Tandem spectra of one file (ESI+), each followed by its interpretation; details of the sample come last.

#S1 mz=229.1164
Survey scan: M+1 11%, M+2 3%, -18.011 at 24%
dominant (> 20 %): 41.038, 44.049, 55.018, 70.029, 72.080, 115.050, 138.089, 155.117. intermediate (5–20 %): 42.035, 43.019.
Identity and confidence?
Best ion formula, uncertain: C10H17N2O4+. Estimated probability 0.75. Retention time: 5.9 min. Collision energy 20.
Peaks:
- 155.117 = C8H15N2O+ loss of C2H2O3
- 115.050 = C4H7N2O2+
- 72.080 = C4H10N+
- 70.029 = C3H4NO+
- 55.018 = C3H3O+
- 44.049 = C2H6N+
- 41.038 = C3H5+

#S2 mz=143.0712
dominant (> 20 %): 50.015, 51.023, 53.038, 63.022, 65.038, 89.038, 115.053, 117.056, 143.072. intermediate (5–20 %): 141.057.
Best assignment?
Fragments with one fitting formula: 89.038 C7H5+, 65.038 C5H5+, 53.038 C4H5+, 51.023 C4H3+. No confident formula. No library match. Retention time: 5.9 min. Collision energy 20.

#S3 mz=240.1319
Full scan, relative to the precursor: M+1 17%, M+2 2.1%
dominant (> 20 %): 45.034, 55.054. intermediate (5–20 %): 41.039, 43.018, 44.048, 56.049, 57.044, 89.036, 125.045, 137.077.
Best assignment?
Tentative formulas, best first: C11H18N3O3+ (54% of fragment height). If right, neutral C11H17N3O3, [M+H]+. If C11H18N3O3+: fragment formulas: 57.044 C2H5N2+, 56.049 C3H6N+, 55.054 C4H7+, 45.034 C2H5O+, 44.048 C2H6N+, 43.018 C2H3O+, 41.039 C3H5+. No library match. Retention time: 5.9 min. Collision energy 20.

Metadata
Species: Homo sapiens
Mass spectrometer: Bruker TIMS tof MS
Preparation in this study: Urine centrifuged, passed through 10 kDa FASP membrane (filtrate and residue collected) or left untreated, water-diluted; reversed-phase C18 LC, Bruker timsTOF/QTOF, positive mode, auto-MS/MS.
Material: urine
Extract: FASP residue (concentrate)
Sample: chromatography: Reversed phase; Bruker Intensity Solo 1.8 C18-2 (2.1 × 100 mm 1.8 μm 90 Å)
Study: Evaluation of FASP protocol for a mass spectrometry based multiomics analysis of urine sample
